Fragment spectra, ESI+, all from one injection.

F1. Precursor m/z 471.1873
87.0442:17[C4H7O2+] 95.0486:3 97.0287:5[C5H5O2+] 109.0650:8[C7H9O+] 121.0649:19[C8H9O+] 137.0965:55[C9H13O+] 145.1019:4 149.0964:16[C10H13O+] 159.1170:4[C12H15+] 163.1120:3 177.1274:5[C12H17O+] 207.0674:3 223.1333:100[C13H19O3+] 427.1966:4[C21H31O9+ loss of CO2]
ID: Best ion formula, uncertain: C22H31O11+. Elutes at 2.5 min.

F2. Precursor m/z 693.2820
122.0602:3 138.0915:10[C8H12NO+] 146.0602:7[C9H8NO+] 166.0867:10[C9H12NO2+] 172.0395:7[C10H6NO2+] 190.0500:2 204.0659:24[C11H10NO3+] 255.1134:4 259.1081:51[C14H15N2O3+] 273.1235:8[C15H17N2O3+] 279.0904:3 301.1183:100[C16H17N2O4+] 303.0906:3 311.1028:3 319.1293:92[C16H19N2O5+] 325.1178:10[C18H17N2O4+] 337.1408:14[C16H21N2O6+] 339.0981:9[C18H15N2O5+] 371.1245:15[C19H19N2O6+] 504.1756:4 642.5074:3 643.2421:3
ID: Best ion formula, uncertain: C35H41N4O11+. Elutes at 2.8 min.

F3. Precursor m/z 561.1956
137.0598:10[C8H9O2+] 175.0757:6[C11H11O2+] 203.0529:100[C6H12NaO6+] 381.1310:12[C20H22NaO6+] 561.1942:41[precursor]
ID: [M+Na]+ of C26H34O12; probably Tanegoside (Not validated), COc1cc(C2OCC(C(OC3OC(CO)C(O)C(O)C3O)c3ccc(O)c(OC)c3)C2CO)ccc1O or a near isomer. Class: Lignan glycosides. Elutes at 1.9 min.
Structure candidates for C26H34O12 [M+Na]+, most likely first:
Tanegoside (Not validated), COc1cc(C2OCC(C(OC3OC(CO)C(O)C(O)C3O)c3ccc(O)c(OC)c3)C2CO)ccc1O: 0.18
not listed: 0.82

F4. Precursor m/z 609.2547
91.0545:4 119.0494:10[C8H7O+] 121.0650:5[C8H9O+] 147.0442:11[C9H7O2+] 173.0963:3 175.0393:47[C10H7O3+] 207.0656:100[C11H11O4+] 216.1104:3 223.1337:3 351.1076:4[C17H19O8+] 369.1181:3
ID: Likely formula C30H40O13 ([M+H]+, ion C30H41O13+). Elutes at 2.9 min.

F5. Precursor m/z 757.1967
81.0337:3 135.0439:3 145.0288:3 147.0443:23[C9H7O2+] 163.0392:100[C9H7O3+] 194.0827:2 271.0596:2 283.0605:32[C16H11O5+] 295.0598:3 299.0529:3 307.0809:7[C15H15O7+] 309.0762:3 313.0706:58[C17H13O6+] 329.0661:8[C17H13O7+] 337.0699:27[C19H13O6+] 349.0710:4 361.0694:3 367.0829:11[C20H15O7+] 379.0796:12[C21H15O7+] 397.0925:9[C21H17O8+] 415.1025:9[C21H19O9+] 433.1142:12[C21H21O10+]
ID: [M+H]+ of C36H36O18; a weak lead is O=C(C=Cc1ccc(O)c(O)c1)OCC1OC(OC2C(c3c(O)cc4oc(-c5ccc(O)cc5)cc(=O)c4c3O)OC(CO)C(O)C2O)C(O)C(O)C1O or something close to it. Class: Flavonoids. Elutes at 2.6 min.
Structure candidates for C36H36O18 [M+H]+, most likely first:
O=C(C=Cc1ccc(O)c(O)c1)OCC1OC(OC2C(c3c(O)cc4oc(-c5ccc(O)cc5)cc(=O)c4c3O)OC(CO)C(O)C2O)C(O)C(O)C1O: 0.23
Isovitexin 7-O-(6'''-caffeoyl)-glucopyranoside, O=C(C=Cc1ccc(O)c(O)c1)OCC1OC(Oc2cc3oc(-c4ccc(O)cc4)cc(=O)c3c(O)c2C2OC(CO)C(O)C(O)C2O)C(O)C(O)C1O: 0.08
not listed: 0.69

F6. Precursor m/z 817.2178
96.9083:3 119.0493:5[C8H7O+] 147.0444:6[C9H7O2+] 175.0394:37[C10H7O3+] 207.0656:100[C11H11O4+] 299.0555:16[C16H11O6+] 329.0643:36[C17H13O7+] 353.0654:12[C19H13O7+] 383.0760:5[C20H15O8+] 395.0747:4[C21H15O8+] 431.0984:6[C21H19O10+] 449.1067:4[C21H21O11+] 529.9299:3 560.0263:3 590.6821:3 641.5125:3
ID: [M+H]+ of C38H40O20; a weak lead is 7-O-(6-sinapoylglucosyl)isoorientin, COc1cc(C=CC(=O)OCC2OC(Oc3cc4oc(-c5ccc(O)c(O)c5)cc(=O)c4c(O)c3C3OC(CO)C(O)C(O)C3O)C(O)C(O)C2O)cc(OC)c1O or something close to it. Class: Flavonoids. Elutes at 2.4 min.
Structure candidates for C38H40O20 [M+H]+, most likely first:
7-O-(6-sinapoylglucosyl)isoorientin, COc1cc(C=CC(=O)OCC2OC(Oc3cc4oc(-c5ccc(O)c(O)c5)cc(=O)c4c(O)c3C3OC(CO)C(O)C(O)C3O)C(O)C(O)C2O)cc(OC)c1O: 0.27
not listed: 0.73

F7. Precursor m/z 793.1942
145.0288:4[C9H5O2+] 177.0549:12[C10H9O3+] 234.0746:13 252.9886:2 305.0422:9[C16H10NaO5+] 360.7427:3 429.7550:3 437.0854:31 455.0966:8 546.6042:3 673.1506:9[C33H30NaO14+] 793.1934:100[precursor]
ID: Likely formula C37H38O18 ([M+Na]+, ion C37H38NaO18+). A better scan would help confirm this. Elutes at 2.7 min.
Structure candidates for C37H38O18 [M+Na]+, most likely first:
2''-O-(6-feruloylglucosyl)isovitexin, COc1cc(C=CC(=O)OCC2OC(OC3C(c4c(O)cc5oc(-c6ccc(O)cc6)cc(=O)c5c4O)OC(CO)C(O)C3O)C(O)C(O)C2O)ccc1O: 0.20
6'''-Feruloylsaponarin, COc1cc(C=CC(=O)OCC2OC(Oc3cc4oc(-c5ccc(O)cc5)cc(=O)c4c(O)c3C3OC(CO)C(O)C(O)C3O)C(O)C(O)C2O)ccc1O: 0.08
not listed: 0.72

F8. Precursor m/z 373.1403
154.0865:9[C8H12NO2+] 188.0344:3 194.0451:3 206.0452:100[C10H8NO4+] 208.0613:6[C10H10NO4+] 220.0609:72[C11H10NO4+] 345.1447:4[C18H21N2O5+ loss of CO] 359.1236:6[C18H19N2O6+ loss of CH2] 373.1402:29[precursor]
ID: Best ion formula, uncertain: C19H21N2O6+. Elutes at 2.7 min.

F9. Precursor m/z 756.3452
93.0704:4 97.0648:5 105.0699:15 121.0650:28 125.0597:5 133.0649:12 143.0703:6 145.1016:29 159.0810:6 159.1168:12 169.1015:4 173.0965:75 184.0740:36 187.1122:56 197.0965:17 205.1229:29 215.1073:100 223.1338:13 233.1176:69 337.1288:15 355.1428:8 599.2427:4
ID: Ranked ion formulas (unconfirmed): C36H54NO16+ 0.66. Top candidate: [M+NH4]+ of C36H50O16. Assuming C36H54NO16+: fragment formulas: 337.1288 C17H21O7+, 233.1176 C14H17O3+, 223.1338 C13H19O3+, 215.1073 C14H15O2+, 205.1229 C13H17O2+, 197.0965 C14H13O+, 187.1122 C13H15O+, 173.0965 C12H13O+, 159.1168 C12H15+, 159.0810 C11H11O+, 145.1016 C11H13+, 143.0703 C7H11O3+, 133.0649 C9H9O+, 125.0597 C7H9O2+, 121.0650 C8H9O+, 105.0699 C8H9+, 97.0648 C6H9O+. Elutes at 3.3 min.

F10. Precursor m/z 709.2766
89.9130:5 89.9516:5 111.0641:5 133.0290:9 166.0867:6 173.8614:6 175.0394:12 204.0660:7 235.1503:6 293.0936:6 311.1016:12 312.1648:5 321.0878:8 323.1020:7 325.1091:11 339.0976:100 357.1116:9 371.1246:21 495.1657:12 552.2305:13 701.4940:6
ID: Ranked ion formulas (unconfirmed): C40H41N2O10+ 0.10. Elutes at 2.8 min.

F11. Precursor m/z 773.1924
137.0237:32[C7H5O3+] 153.0182:20[C7H5O4+] 163.0388:14[C9H7O3+] 165.0185:8[C8H5O4+] 177.0187:14[C9H5O4+] 191.0349:15[C10H7O4+] 195.0292:45[C9H7O5+] 207.0286:9[C10H7O5+] 219.0294:59[C11H7O5+] 231.0657:58[C13H11O4+] 233.0448:8[C12H9O5+] 249.0394:17[C12H9O6+] 261.0395:39[C13H9O6+] 277.0497:17[C17H9O4+] 295.0601:100[C17H11O5+] 297.0737:19 299.0559:15[C16H11O6+] 311.0555:8[C17H11O6+] 313.0704:25[C17H13O6+] 323.0543:30[C18H11O6+] 329.0647:19[C17H13O7+] 337.0710:31[C19H13O6+]
ID: Likely formula C36H36O19 ([M+H]+, ion C36H37O19+). Elutes at 2.0 min.

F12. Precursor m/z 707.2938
138.0921:13[C8H12NO+] 153.8969:3 166.0869:7[C9H12NO2+] 252.1260:4 293.0926:7[C17H13N2O3+] 339.1361:15 351.0991:5[C19H15N2O5+] 383.1218:4 397.1398:15[C21H21N2O6+] 410.7041:4 446.0037:4 472.1478:6 478.2001:6 492.1787:6[C26H26N3O7+] 518.1920:15[C28H28N3O7+] 524.2363:5 550.2202:100 551.2250:30 568.2302:18[C29H34N3O9+] 657.2554:15[C35H37N4O9+ loss of CH6O2]
ID: Likely formula C36H42N4O11 ([M+H]+, ion C36H43N4O11+). Elutes at 2.9 min.

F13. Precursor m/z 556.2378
91.0544:12[C7H7+] 103.0544:16[C8H7+] 105.0699:13[C8H9+] 119.0493:29[C8H7O+] 131.0494:98[C9H7O+] 133.0647:24[C9H9O+] 137.0599:80[C8H9O2+] 147.0442:22[C9H7O2+] 151.0757:34[C9H11O2+] 161.0601:100[C10H9O2+] 162.0674:11[C10H10O2+•] 163.0758:57[C10H11O2+] 165.0553:6[C9H9O3+] 175.0759:30[C11H11O2+] 179.0706:28[C10H11O3+] 187.0757:18[C12H11O2+] 205.0870:20[C12H13O3+] 251.1064:5[C17H15O2+] 279.1016:6[C18H15O3+] 309.1122:15 311.1281:23 341.1402:7
ID: [M+NH4]+ of C26H34O12; a weak lead is COc1cc(C(OC2OC(CO)C(O)C(O)C2O)C(CO)Oc2ccc(C=CCO)cc2OC)ccc1O or something close to it. Elutes at 2.0 min.
Structure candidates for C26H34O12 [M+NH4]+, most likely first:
Citrusin A, COc1cc(C=CCO)ccc1OC(CO)C(O)c1ccc(OC2OC(CO)C(O)C(O)C2O)c(OC)c1: 0.30
COc1ccc(C(OC2OC(CO)C(O)C(O)C2O)C(CO)Oc2ccc(C=CCO)cc2OC)cc1O: 0.13
COc1cc(C(OC2OC(CO)C(O)C(O)C2O)C(CO)Oc2ccc(C=CCO)cc2OC)ccc1O: 0.11
COc1cc(C(O)C(CO)Oc2ccc(C=CCOC3OC(CO)C(O)C(O)C3O)cc2OC)ccc1O: 0.07
COc1cc(C(O)C(COC2OC(CO)C(O)C(O)C2O)Oc2ccc(C=CCO)cc2OC)ccc1O: 0.07
not listed: 0.32

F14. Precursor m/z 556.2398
91.0542:9[C7H7+] 103.0544:11[C8H7+] 105.0701:12[C8H9+] 119.0497:21[C8H7O+] 131.0492:93[C9H7O+] 133.0646:22[C9H9O+] 137.0599:79[C8H9O2+] 147.0441:18[C9H7O2+] 151.0758:27[C9H11O2+] 161.0600:100[C10H9O2+] 162.0678:5 163.0757:45[C10H11O2+] 175.0754:30[C11H11O2+] 179.0709:22[C10H11O3+] 187.0759:19[C12H11O2+] 205.0865:20[C12H13O3+] 279.1008:10[C18H15O3+] 291.1008:5[C19H15O3+] 309.1128:13 311.1271:18 323.1288:5 341.1389:9
ID: [M+NH4]+ of C26H34O12; a weak lead is COc1cc(C(OC2OC(CO)C(O)C(O)C2O)C(CO)Oc2ccc(C=CCO)cc2OC)ccc1O or something close to it. Elutes at 2.0 min.
Structure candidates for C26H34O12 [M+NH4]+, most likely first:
Citrusin A, COc1cc(C=CCO)ccc1OC(CO)C(O)c1ccc(OC2OC(CO)C(O)C(O)C2O)c(OC)c1: 0.30
COc1ccc(C(OC2OC(CO)C(O)C(O)C2O)C(CO)Oc2ccc(C=CCO)cc2OC)cc1O: 0.13
COc1cc(C(OC2OC(CO)C(O)C(O)C2O)C(CO)Oc2ccc(C=CCO)cc2OC)ccc1O: 0.11
COc1cc(C(O)C(CO)Oc2ccc(C=CCOC3OC(CO)C(O)C(O)C3O)cc2OC)ccc1O: 0.07
COc1cc(C(O)C(COC2OC(CO)C(O)C(O)C2O)Oc2ccc(C=CCO)cc2OC)ccc1O: 0.07
not listed: 0.32

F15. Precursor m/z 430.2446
87.0440:5[C4H7O2+] 109.0649:4 121.0647:7[C8H9O+] 137.0964:32[C9H13O+] 177.1274:2 205.1228:4 223.1333:100[C13H19O3+]
ID: Best ion formula, uncertain: C21H36NO8+. Elutes at 2.3 min.

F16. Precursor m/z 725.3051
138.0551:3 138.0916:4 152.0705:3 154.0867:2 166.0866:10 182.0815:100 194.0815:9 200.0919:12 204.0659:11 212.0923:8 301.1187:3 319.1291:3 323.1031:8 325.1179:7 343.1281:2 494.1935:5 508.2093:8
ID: Not annotated. Elutes at 2.7 min.

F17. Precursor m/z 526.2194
118.1055:6 124.0758:14[C7H10NO+] 138.0914:11[C8H12NO+] 149.1304:5 166.0865:49[C9H12NO2+] 190.0501:25[C10H8NO3+] 204.0664:29[C11H10NO3+] 297.1238:14[C17H17N2O3+] 300.7875:7 325.1183:100[C18H17N2O4+] 329.1142:10[C17H17N2O5+] 341.1132:13[C18H17N2O5+] 343.1296:25[C18H19N2O5+] 381.7396:7 494.1935:39[C26H28N3O7+ loss of CH4O]
ID: Likely formula C27H31N3O8 ([M+H]+, ion C27H32N3O8+). Class: Tetrapyrroles and derivatives. Elutes at 2.8 min.

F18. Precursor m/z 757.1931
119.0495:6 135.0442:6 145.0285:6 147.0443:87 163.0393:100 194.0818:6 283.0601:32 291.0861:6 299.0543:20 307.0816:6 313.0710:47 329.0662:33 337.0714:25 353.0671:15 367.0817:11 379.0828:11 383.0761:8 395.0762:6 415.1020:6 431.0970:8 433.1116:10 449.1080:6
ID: Ranked ion formulas (unconfirmed): C43H33O13+ 0.35; C31H37N2O20+ 0.25. Elutes at 2.5 min.

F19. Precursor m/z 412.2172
84.0811:3 85.0286:13[C4H5O2+] 97.0285:11[C5H5O2+] 115.0391:6[C5H7O3+] 121.0286:100[C7H5O2+] 127.0392:8[C6H7O3+] 130.0863:7 133.0498:9[C5H9O4+] 145.0496:10[C6H9O4+] 163.0606:3 250.1071:2
ID: [M+NH4]+ of C17H30O10; a weak lead is 3-Hexenylvicianoside, CCC=CCCOC1OC(COC2OCC(O)C(O)C2O)C(O)C(O)C1O or something close to it. Elutes at 1.9 min.

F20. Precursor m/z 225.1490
91.0545:15[C7H7+] 105.0701:22[C8H9+] 107.0858:21[C8H11+] 109.0649:23[C7H9O+] 115.0755:17[C6H11O2+] 119.0495:20[C8H7O+] 119.0859:25[C9H11+] 121.1015:25[C9H13+] 123.0805:23[C8H11O+] 137.0964:35[C9H13O+ loss of C4H8O2] 147.0447:23 147.1171:49[C11H15+ loss of C2H6O3] 149.0965:32[C10H13O+ loss of C3H8O2] 151.1123:21[C10H15O+ loss of C3H6O2] 161.1329:21[C12H17+ loss of CH2O2 + H2O] 165.1281:44[C11H17O+ loss of C2H4O2] 174.1043:14[C12H14O+•] 175.0394:57 189.1281:30[C13H17O+ loss of 2 H2O] 207.0658:60 207.1383:35[C13H19O2+ loss of H2O] 225.1493:100[precursor]
ID: Likely formula C13H20O3 ([M+H]+, ion C13H21O3+). Elutes at 2.1 min.

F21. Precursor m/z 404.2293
83.0495:5[C5H7O+] 95.0855:4 97.0285:3 105.0700:9[C8H9+] 107.0856:100[C8H11+] 119.0856:3 121.1014:11[C9H13+] 123.0808:20[C8H11O+] 133.0650:26[C9H9O+] 133.1012:5[C10H13+] 135.0809:4 147.1167:27[C11H15+] 149.1329:10[C11H17+] 161.1327:4 163.1117:18[C11H15O+] 165.1276:14[C11H17O+] 173.1325:4 189.1274:50[C13H17O+] 191.1429:73[C13H19O+] 207.0649:11[C11H11O4+] 207.1384:70[C13H19O2+] 250.2007:3
ID: Likely formula C19H30O8 ([M+NH4]+, ion C19H34NO8+). Elutes at 2.2 min.

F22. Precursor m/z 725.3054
96.0808:5[C6H10N+] 120.0810:5[C8H10N+] 138.0917:15[C8H12NO+] 152.0695:4 166.0867:28[C9H12NO2+] 182.0817:5[C9H12NO3+] 212.0918:4 339.0979:37 339.1338:7[C19H19N2O4+] 357.1085:18[C18H17N2O6+] 369.1067:6[C19H17N2O6+] 370.1155:6 371.1242:100[C19H19N2O6+] 399.1559:20[C21H23N2O6+] 428.4538:4 460.1907:14[C19H30N3O10+] 496.1748:7 504.1767:14[C27H26N3O7+] 528.1949:5 536.2038:38[C28H30N3O8+] 592.2534:5 660.2315:5
ID: Best ion formula, uncertain: C36H45N4O12+. This ion alone may not settle the call. Elutes at 2.8 min.

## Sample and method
Sample origin: Cucumis melo (melon)
Mass spectrometer: Q Exactive
Study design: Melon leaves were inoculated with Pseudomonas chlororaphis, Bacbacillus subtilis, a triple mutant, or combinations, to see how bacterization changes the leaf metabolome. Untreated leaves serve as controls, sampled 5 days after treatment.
Treatment: co-inoculation Pseudomonas chlororaphis 1606 + Bacillus subtilis triple mutant
Material: leaves
Time: 5 days
Title: bacterized leaves
